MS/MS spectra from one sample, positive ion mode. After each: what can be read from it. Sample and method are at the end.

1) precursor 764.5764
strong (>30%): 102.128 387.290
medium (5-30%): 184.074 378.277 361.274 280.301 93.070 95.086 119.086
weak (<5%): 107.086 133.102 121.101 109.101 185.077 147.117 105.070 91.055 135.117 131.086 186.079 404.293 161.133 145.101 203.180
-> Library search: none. No confident formula. Small ions: 119.086 C9H11+, 102.128 C6H16N+, 95.086 C7H11+, 93.070 C7H9+. RT 1277 s.

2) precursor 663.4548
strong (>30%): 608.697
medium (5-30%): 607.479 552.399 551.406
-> The ion is C42H64O4P+. This scan alone may not settle the call. Much of the strong signal is not assigned to this ion. RT 1278 s.

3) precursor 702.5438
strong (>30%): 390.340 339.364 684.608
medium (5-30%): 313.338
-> Best ion formula, uncertain: C39H77NO7P+. This scan alone may not settle the call. RT 1309 s.

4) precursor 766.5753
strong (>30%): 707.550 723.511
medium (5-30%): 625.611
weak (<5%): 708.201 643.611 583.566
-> Best ion formula, uncertain: C44H81NO7P+. Much of the strong signal is not assigned to this ion. RT 1287 s.

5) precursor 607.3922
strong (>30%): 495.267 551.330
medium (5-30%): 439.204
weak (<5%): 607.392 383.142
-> Ion C38H56O4P+, likely [M+H]+ of C38H55O4P; structure open. Class: Organic phosphoric acids and derivatives. RT 1283 s.
Peak formulas, by exact mass: 439.204 = C26H32O4P+; 495.267 = C30H40O4P+; 551.330 = C34H48O4P+; 607.392 = precursor
Ranked candidates for C38H55O4P [M+H]+: CC(C)(C)c1ccc(OP(=O)(Oc2ccc(C(C)(C)C)cc2C(C)(C)C)Oc2ccc(C(C)(C)C)cc2C(C)(C)C)cc1 (in silico) 0.16; (2-tert-butylphenyl) bis(2,4-ditert-butylphenyl) phosphate, CC(C)(C)c1ccc(OP(=O)(Oc2ccccc2C(C)(C)C)Oc2ccc(C(C)(C)C)cc2C(C)(C)C)c(C(C)(C)C)c1 0.04; something else 0.80

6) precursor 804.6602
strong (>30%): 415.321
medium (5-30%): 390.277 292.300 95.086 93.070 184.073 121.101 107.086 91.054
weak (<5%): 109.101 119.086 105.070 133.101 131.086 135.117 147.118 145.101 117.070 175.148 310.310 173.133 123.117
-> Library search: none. No confident formula. Small ions: 121.101 C9H13+, 107.086 C8H11+, 95.086 C7H11+, 93.070 C7H9+, 91.054 C7H7+. RT 1311 s.

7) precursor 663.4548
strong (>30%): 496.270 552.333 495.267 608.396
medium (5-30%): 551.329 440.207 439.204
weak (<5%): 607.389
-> [M+H]+ of C42H63O4P, probably Tris(2,4-di-tert-butylphenyl)phosphate, CC(C)(C)c1ccc(OP(=O)(Oc2ccc(C(C)(C)C)cc2C(C)(C)C)Oc2ccc(C(C)(C)C)cc2C(C)(C)C)c(C(C)(C)C)c1. RT 1288 s.

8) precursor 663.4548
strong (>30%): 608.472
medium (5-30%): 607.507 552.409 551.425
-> The ion is C42H64O4P+. This scan alone may not settle the call. Much of the strong signal is not assigned to this ion. RT 1288 s.

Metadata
Species: Homo sapiens
Instrument: LTQ Orbitrap Velos
Preparation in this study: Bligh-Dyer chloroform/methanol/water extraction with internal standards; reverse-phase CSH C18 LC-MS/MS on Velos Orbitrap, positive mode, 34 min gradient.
Strain: HEK293T
Treatment: viral protein E plasmid
Material: cells
Time: 48 h
Project: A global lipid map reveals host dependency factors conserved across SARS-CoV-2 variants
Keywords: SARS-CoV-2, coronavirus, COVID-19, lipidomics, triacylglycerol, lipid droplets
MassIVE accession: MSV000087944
